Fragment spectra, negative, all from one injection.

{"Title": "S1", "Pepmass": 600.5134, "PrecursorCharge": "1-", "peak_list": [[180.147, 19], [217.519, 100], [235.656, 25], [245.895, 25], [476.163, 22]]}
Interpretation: Ion formula C36H71ClNO3-; adduct and structure open. Another ion of the same compound would help confirm this. Some main peaks are unassigned, so the spectrum may be mixed. tR 6.2 min. Collision energy 30.

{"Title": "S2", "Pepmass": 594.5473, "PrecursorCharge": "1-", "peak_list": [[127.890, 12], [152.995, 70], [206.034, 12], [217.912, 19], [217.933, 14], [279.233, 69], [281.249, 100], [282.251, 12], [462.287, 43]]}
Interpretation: Tentatively the lipid Cer 37:1;O3 (C37H73NO4, [M-H]-). tR 6.2 min. Collision energy 30.

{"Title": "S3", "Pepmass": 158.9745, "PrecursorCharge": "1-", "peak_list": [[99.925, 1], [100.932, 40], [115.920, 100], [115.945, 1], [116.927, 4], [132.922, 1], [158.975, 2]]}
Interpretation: Reads as inorganic or metal-containing ion. Estimated probability 0.80. tR 6.3 min. Collision energy 30.

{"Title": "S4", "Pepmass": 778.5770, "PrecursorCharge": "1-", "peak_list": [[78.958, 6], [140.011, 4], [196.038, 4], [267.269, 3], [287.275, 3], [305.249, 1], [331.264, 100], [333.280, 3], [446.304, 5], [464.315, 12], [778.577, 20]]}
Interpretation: Tentatively the lipid PE O-40:5 (C45H82NO7P, [M-H]-). Estimated probability 0.52. tR 6.3 min. Collision energy 30.
Fragment ions: 331.264 C22H35O2-; 446.304 C23H45NO5P-; 464.315 C23H47NO6P-; 778.577 C45H81NO7P- (precursor)

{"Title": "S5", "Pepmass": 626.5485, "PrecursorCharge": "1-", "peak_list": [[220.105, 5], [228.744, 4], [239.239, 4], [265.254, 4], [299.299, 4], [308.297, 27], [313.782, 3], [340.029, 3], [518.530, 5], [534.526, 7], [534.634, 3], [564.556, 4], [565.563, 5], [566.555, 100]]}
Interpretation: Reads as inorganic or metal-containing ion. Estimated probability 0.80. tR 6.4 min. Collision energy 30.

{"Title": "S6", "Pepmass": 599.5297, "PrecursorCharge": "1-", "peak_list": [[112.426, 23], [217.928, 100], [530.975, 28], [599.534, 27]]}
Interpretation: Ion formula C36H72ClN2O2-; adduct and structure open. Another ion of the same compound would help confirm this. Some main peaks are unassigned, so the spectrum may be mixed. tR 6.4 min. Collision energy 30.

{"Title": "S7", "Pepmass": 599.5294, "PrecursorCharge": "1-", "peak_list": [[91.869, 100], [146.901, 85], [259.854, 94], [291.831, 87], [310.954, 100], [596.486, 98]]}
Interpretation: Reads as inorganic or metal-containing ion. Estimated probability 0.65. tR 6.4 min. Collision energy 30.

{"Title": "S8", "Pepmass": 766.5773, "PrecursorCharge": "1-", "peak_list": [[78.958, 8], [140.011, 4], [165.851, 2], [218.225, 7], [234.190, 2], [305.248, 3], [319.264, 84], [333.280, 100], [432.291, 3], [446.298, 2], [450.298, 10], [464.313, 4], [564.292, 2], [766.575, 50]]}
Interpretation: Ion C44H81NO7P-, likely [M-H]- of C44H82NO7P; structure open. Likely class: Glycerophospholipids. Estimated probability 0.96. tR 6.5 min. Collision energy 30.
Fragment ions: 319.264 C21H35O2-; 333.280 C22H37O2-; 450.298 C22H45NO6P-; 766.575 C44H81NO7P- (precursor)

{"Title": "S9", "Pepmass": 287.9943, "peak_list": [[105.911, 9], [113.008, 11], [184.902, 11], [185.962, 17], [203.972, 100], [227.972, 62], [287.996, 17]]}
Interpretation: Reads as inorganic or metal-containing ion. Estimated probability 0.80. tR 6.6 min. Collision energy 30.

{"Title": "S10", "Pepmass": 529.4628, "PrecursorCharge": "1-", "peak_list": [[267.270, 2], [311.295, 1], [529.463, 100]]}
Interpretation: Likely Irganox 1076, CCCCCCCCCCCCCCCCCCOC(=O)CCc1cc(C(C)(C)C)c(O)c(C(C)(C)C)c1 or a close isomer (C35H62O3, [M-H]-). Likely class: Fatty Acyls. Estimated probability 0.73. tR 6.7 min. Collision energy 30.
Fragment ions: 267.270 C18H35O-; 311.295 C20H39O2-; 529.463 C35H61O3- (precursor)
Ranked candidates for C35H62O3 [M-H]-: Irganox 1076, CCCCCCCCCCCCCCCCCCOC(=O)CCc1cc(C(C)(C)C)c(O)c(C(C)(C)C)c1: 0.33; octadecyl 3-(2,3-ditert-butyl-4-hydroxyphenyl)propanoate, CCCCCCCCCCCCCCCCCCOC(=O)CCc1ccc(O)c(C(C)(C)C)c1C(C)(C)C: 0.07; octadecyl 3-(2,6-ditert-butyl-4-hydroxyphenyl)propanoate, CCCCCCCCCCCCCCCCCCOC(=O)CCc1c(C(C)(C)C)cc(O)cc1C(C)(C)C: 0.06; CCCCCCCCCCCC(CCCCCC)OC(=O)CCc1cc(C(C)(C)C)c(O)c(C(C)(C)C)c1: 0.04; octadecyl 3-(2,5-ditert-butyl-4-hydroxyphenyl)propanoate, CCCCCCCCCCCCCCCCCCOC(=O)CCc1cc(C(C)(C)C)c(O)cc1C(C)(C)C: 0.03; other: 0.47

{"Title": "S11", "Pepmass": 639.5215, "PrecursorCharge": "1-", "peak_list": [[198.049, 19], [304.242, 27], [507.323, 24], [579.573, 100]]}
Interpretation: Reads as inorganic or metal-containing ion. A better scan would help confirm this. Estimated probability 0.78. tR 6.7 min. Collision energy 30.

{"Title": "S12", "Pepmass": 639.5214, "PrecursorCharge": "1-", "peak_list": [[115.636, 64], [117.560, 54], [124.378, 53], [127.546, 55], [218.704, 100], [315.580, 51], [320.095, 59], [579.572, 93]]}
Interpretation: Reads as inorganic or metal-containing ion. A better scan would help confirm this. Estimated probability 0.78. tR 6.8 min. Collision energy 30.

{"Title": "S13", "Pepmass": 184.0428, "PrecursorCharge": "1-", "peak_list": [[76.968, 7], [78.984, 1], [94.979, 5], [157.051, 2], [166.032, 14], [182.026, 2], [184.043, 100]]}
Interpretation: Losses from the precursor: H2O to 166.032. Formula: undetermined. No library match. tR 6.8 min. Collision energy 30.

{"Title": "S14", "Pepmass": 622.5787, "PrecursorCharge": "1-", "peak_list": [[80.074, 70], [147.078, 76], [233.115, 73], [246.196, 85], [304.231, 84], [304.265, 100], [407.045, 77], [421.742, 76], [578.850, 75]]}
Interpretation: Best ion formula, uncertain: C39H76NO4-. A better scan would help confirm this. Some main peaks are unassigned, so the spectrum may be mixed. tR 6.9 min. Collision energy 30.

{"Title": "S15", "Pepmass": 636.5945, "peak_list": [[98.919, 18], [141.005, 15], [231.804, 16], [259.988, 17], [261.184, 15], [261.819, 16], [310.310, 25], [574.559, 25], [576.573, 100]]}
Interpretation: Best ion formula, uncertain: C40H78NO4-. A better scan would help confirm this. tR 6.9 min. Collision energy 30.

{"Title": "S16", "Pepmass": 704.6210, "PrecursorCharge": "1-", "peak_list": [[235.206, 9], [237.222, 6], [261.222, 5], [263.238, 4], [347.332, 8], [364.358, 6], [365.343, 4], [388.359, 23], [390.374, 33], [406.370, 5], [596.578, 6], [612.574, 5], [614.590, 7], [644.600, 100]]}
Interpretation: Tentatively the lipid Cer 42:3;O2 (C42H79NO3, [M+CH3COO]-). Estimated probability 0.61. tR 6.9 min. Collision energy 30.
Fragment ions: 235.206 C16H27O-; 237.222 C16H29O-; 261.222 C18H29O-; 263.238 C18H31O-; 347.332 C24H43O-; 364.358 C24H46NO-; 388.359 C26H46NO-; 390.374 C26H48NO-; 406.370 C26H48NO2-; 596.578 C41H74NO- (loss of C3H8O4); 612.574 C41H74NO2- (loss of C3H8O3); 644.600 C42H78NO3- (loss of C2H4O2)

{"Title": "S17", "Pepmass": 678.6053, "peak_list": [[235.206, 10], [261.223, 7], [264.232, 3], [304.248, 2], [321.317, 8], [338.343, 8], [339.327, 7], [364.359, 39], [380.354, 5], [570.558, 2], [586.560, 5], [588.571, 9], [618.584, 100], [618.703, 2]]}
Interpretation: Tentatively the lipid Cer 40:2;O2 (C40H77NO3, [M+CH3COO]-). Estimated probability 0.67. tR 6.9 min. Collision energy 30.
Fragment ions: 235.206 C16H27O-; 261.223 C18H29O-; 321.317 C22H41O-; 338.343 C22H44NO-; 339.327 C22H43O2-; 364.359 C24H46NO-; 380.354 C24H46NO2-; 588.571 C39H74NO2- (loss of C3H6O3); 618.584 C40H76NO3- (loss of C2H4O2)

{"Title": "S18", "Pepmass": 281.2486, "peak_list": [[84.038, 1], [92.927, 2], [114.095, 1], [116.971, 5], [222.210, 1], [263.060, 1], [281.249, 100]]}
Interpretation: Reads as inorganic or metal-containing ion. A better scan would help confirm this. Estimated probability 0.78. tR 7.0 min. Collision energy 30.

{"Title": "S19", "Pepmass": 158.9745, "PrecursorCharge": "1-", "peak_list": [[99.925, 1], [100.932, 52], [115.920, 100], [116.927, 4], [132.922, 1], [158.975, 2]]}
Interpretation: Reads as inorganic or metal-containing ion. Estimated probability 0.80. tR 7.0 min. Collision energy 30.

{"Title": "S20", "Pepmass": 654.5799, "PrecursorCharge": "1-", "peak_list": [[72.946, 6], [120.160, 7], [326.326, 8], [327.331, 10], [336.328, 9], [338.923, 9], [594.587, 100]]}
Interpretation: Reads as inorganic or metal-containing ion. A better scan would help confirm this. Estimated probability 0.78. tR 7.1 min. Collision energy 30.

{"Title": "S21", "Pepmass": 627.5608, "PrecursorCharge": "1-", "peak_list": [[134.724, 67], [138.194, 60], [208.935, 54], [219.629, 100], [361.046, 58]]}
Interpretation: Ion formula C38H76ClN2O2-; adduct and structure open. Another ion of the same compound would help confirm this. tR 7.1 min. Collision energy 30.

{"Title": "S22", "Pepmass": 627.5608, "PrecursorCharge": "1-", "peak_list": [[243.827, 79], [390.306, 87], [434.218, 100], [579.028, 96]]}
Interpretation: Ion formula C38H76ClN2O2-; adduct and structure open. Another ion of the same compound would help confirm this. Some main peaks are unassigned, so the spectrum may be mixed. tR 7.1 min. Collision energy 30.

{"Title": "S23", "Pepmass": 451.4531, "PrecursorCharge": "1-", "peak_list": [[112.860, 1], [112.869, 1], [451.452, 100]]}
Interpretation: Best ion formula, uncertain: C30H59O2-. tR 7.2 min. Collision energy 30.

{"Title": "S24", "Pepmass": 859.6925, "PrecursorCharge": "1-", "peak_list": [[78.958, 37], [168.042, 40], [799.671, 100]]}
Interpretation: Ion C48H96N2O8P-, likely [M+HCOO]- of C47H95N2O6P; structure open. Estimated probability 0.89. tR 7.2 min. Collision energy 30.
Fragment ions: 168.042 C4H11NO4P-; 799.671 C46H92N2O6P- (loss of C2H4O2)

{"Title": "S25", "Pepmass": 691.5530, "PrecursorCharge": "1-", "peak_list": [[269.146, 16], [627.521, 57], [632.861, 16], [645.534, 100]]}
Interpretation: Reads as inorganic or metal-containing ion. Estimated probability 0.65. tR 7.2 min. Collision energy 30.

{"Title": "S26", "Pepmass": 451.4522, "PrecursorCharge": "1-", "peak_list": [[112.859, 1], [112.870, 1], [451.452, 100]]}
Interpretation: Best ion formula, uncertain: C30H59O2-. tR 7.2 min. Collision energy 30.

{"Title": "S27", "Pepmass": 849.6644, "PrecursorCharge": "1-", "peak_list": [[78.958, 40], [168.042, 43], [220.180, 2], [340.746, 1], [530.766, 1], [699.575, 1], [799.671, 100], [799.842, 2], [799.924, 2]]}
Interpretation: Best ion formula, uncertain: C47H95ClN2O6P-. A better scan would help confirm this. tR 7.2 min. Collision energy 30.

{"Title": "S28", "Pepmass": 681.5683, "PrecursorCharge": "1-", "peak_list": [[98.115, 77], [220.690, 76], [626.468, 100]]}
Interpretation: Best ion formula, uncertain: C41H77O7-. A better scan would help confirm this. Some main peaks are unassigned, so the spectrum may be mixed. tR 7.4 min. Collision energy 30.

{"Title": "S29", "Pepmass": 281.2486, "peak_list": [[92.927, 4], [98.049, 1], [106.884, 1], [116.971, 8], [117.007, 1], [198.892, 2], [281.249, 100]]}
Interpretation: Reads as inorganic or metal-containing ion. Estimated probability 0.80. tR 7.4 min. Collision energy 30.

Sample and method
Sample origin: Homo sapiens
MS platform: Thermo Q Exactive HF hybrid Orbitrap
Study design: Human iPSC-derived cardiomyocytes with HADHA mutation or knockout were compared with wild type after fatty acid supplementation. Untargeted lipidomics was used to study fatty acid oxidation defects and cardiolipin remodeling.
Sample metadata: mass range: lowmz; material: iPSC-derived cardiomyocytes; genotype: HADHA knockout; method: reversed phase C18, negative mode; treatment: fatty acid supplementation; time: 6 days
Data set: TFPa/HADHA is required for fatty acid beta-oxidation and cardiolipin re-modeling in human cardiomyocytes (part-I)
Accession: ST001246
